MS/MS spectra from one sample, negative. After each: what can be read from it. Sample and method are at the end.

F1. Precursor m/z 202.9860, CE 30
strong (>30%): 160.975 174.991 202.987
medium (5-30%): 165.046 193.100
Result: Best ion formula, uncertain: C6H4ClN2O4-. Retention time: 7.1 min.
Annotated peaks: 160.975 C4H2ClN2O3- loss of C2H2O | 174.991 C5H4ClN2O3- loss of CO | 202.987 C6H4ClN2O4- (precursor)

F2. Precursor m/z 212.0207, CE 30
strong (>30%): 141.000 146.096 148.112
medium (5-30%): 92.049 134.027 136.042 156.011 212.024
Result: No confident formula. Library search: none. The spectrum may be mixed. Retention time: 7.1 min.

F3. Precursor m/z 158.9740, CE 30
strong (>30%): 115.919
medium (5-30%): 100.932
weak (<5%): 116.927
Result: Likely inorganic or metal-containing ion. Retention time: 7.1 min.

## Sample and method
Organism: Homo sapiens
Acquired on: Thermo Q Exactive Plus Orbitrap
Study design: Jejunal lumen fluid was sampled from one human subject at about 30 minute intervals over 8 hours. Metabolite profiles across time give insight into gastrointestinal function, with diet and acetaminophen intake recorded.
Time: time point 5
Material: jejunum lumen supernatant
Method: CSH, negative mode
Sample: factor: Time point 5
Study: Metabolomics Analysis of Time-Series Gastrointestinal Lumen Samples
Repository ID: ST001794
